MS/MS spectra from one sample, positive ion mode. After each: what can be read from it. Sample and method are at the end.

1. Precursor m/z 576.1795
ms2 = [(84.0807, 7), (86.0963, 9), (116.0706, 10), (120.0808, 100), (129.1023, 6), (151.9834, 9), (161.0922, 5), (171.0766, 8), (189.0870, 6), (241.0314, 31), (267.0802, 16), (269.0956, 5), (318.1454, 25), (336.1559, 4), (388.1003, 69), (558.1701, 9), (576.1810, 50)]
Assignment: Formula candidates: C30H30N3O7S+ 0.42. Fragments with one fitting formula: 171.0766 C7H11N2O3+, 161.0922 C6H13N2O3+, 129.1023 C6H13N2O+, 120.0808 C8H10N+, 116.0706 C5H10NO2+, 86.0963 C5H12N+, 84.0807 C5H10N+. Eluted at 3.4 min.

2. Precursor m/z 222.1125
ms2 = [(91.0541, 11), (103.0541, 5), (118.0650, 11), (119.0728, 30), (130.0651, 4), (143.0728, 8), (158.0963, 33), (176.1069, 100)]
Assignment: Tentatively 2-(2-oxopropylamino)-3-phenylpropanoic acid, CC(=O)CNC(Cc1ccccc1)C(=O)O (C12H15NO3, [M+H]+). Eluted at 3.4 min.
Peak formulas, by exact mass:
m/z 176.1069 C11H14NO+ (loss of CH2O2)
m/z 158.0963 C11H12N+ (loss of CH2O2 + H2O)
m/z 130.0651 C9H8N+ (loss of C3H8O3)
m/z 119.0728 C8H9N+•
m/z 118.0650 C8H8N+ (loss of C4H8O3)
m/z 103.0541 C8H7+ (loss of C4H9NO3)
m/z 91.0541 C7H7+ (loss of C5H9NO3)
Possible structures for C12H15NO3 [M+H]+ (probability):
65% 2-(2-oxopropylamino)-3-phenylpropanoic acid, CC(=O)CNC(Cc1ccccc1)C(=O)O
35% none of these

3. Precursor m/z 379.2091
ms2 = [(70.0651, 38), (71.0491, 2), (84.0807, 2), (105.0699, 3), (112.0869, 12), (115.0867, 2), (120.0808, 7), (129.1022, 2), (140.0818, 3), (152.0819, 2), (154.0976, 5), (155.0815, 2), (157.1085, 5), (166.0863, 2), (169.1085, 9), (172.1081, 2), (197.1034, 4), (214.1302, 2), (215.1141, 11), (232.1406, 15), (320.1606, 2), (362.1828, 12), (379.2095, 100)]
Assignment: Tentatively Arg-Gly-Phe, NC(N)=NCCCC(N)C(=O)NCC(=O)NC(Cc1ccccc1)C(=O)O or a related isomer (C17H26N6O4, [M+H]+). Eluted at 3.4 min.
Peak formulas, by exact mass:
m/z 379.2095 precursor
m/z 362.1828 C17H24N5O4+ (loss of NH3)
m/z 320.1606 C16H22N3O4+ (loss of CH5N3)
m/z 232.1406 C8H18N5O3+ (loss of C9H9NO)
m/z 215.1141 C8H15N4O3+ (loss of C9H12N2O)
m/z 214.1302 C8H16N5O2+ (loss of C9H11NO2)
m/z 197.1034 C8H13N4O2+ (loss of C9H14N2O2)
m/z 172.1081 C7H14N3O2+
m/z 169.1085 C7H13N4O+
m/z 166.0863 C9H12NO2+
m/z 157.1085 C6H13N4O+
m/z 155.0815 C7H11N2O2+
m/z 154.0976 C7H12N3O+
m/z 152.0819 C7H10N3O+
m/z 140.0818 C6H10N3O+
m/z 129.1022 C6H13N2O+
m/z 120.0808 C8H10N+
m/z 115.0867 C5H11N2O+
m/z 112.0869 C5H10N3+
m/z 105.0699 C8H9+
m/z 84.0807 C5H10N+
m/z 71.0491 C4H7O+
m/z 70.0651 C4H8N+
Possible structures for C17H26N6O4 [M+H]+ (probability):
70% Arg-Gly-Phe, NC(N)=NCCCC(N)C(=O)NCC(=O)NC(Cc1ccccc1)C(=O)O
30% none of these

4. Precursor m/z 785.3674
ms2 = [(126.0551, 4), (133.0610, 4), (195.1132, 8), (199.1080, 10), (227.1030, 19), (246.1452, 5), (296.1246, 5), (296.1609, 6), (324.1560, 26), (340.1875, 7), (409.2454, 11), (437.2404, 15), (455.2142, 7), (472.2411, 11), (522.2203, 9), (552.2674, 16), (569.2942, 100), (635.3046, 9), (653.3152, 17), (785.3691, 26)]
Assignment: Ion C33H53N8O14+, likely [M+H]+ of C33H52N8O14; structure open. Eluted at 3.4 min.
Peak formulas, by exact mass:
m/z 785.3691 precursor
m/z 340.1875 C17H22N7O+
m/z 199.1080 C9H15N2O3+
m/z 195.1132 C10H15N2O2+
m/z 133.0610 C4H9N2O3+
m/z 126.0551 C6H8NO2+

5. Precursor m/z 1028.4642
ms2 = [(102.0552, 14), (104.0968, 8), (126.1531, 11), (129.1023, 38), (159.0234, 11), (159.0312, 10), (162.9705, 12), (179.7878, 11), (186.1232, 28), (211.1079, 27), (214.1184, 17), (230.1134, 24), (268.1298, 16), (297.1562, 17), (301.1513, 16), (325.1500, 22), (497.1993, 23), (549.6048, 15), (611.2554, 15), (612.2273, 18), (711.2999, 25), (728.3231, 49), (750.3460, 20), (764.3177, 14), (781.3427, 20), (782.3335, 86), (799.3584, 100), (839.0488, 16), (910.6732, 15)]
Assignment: Fragments with one fitting formula: 129.1023 C6H13N2O+, 102.0552 C4H8NO2+. Eluted at 3.4 min.

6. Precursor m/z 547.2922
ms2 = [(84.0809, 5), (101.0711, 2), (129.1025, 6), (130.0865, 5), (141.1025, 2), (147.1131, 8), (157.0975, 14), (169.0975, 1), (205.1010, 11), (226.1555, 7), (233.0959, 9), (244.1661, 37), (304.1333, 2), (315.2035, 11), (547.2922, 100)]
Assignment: Fragments with one fitting formula: 157.0975 C7H13N2O2+, 147.1131 C6H15N2O2+, 141.1025 C7H13N2O+, 130.0865 C6H12NO2+, 129.1025 C6H13N2O+, 101.0711 C4H9N2O+, 84.0809 C5H10N+. Eluted at 3.4 min.

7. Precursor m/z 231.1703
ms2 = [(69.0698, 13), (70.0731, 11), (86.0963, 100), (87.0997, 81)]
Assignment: Tentatively H-Ile-Val-OH, CCC(C)C(N)C(=O)NC(C(=O)O)C(C)C or a related isomer (C11H22N2O3, [M+H]+). Eluted at 3.4 min.
Peak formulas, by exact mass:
m/z 86.0963 C5H12N+ (loss of C6H11NO3)
m/z 69.0698 C5H9+ (loss of C6H14N2O3)
Possible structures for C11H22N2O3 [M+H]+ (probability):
10% H-Ile-Val-OH, CCC(C)C(N)C(=O)NC(C(=O)O)C(C)C
90% none of these

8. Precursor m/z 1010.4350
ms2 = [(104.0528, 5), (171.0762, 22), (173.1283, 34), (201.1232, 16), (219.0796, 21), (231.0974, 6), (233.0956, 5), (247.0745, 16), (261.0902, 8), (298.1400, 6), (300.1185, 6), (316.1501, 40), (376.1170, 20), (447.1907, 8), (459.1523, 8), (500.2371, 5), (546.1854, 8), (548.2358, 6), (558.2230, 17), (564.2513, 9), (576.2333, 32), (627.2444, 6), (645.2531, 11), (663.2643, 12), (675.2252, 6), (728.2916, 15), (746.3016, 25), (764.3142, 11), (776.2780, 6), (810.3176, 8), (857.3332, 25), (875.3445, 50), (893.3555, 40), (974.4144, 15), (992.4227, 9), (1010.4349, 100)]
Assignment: Losses from the precursor: H2O to 992.4227, 2 H2O to 974.4144. Fragments with one fitting formula: 173.1283 C8H17N2O2+, 171.0762 C7H11N2O3+. Eluted at 3.5 min.

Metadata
MS platform: Orbitrap Fusion Lumos
Preparation in this study: Culture extracted with methanol-water (4:1); reverse-phase C18 LC-MS, positive electrospray, Orbitrap Fusion Lumos.
Study design: Bifidobacterium longum was grown for 8 hours with or without a bile salt hydrolase inhibitor (GR-7) and with cholic acid and deoxycholic acid. The study examines how inhibiting bile salt hydrolase changes the metabolome, with media and blank controls.
Sample metadata: method: C18 reverse phase, positive ESI, Orbitrap Fusion Lumos; run type: pooled QC
Data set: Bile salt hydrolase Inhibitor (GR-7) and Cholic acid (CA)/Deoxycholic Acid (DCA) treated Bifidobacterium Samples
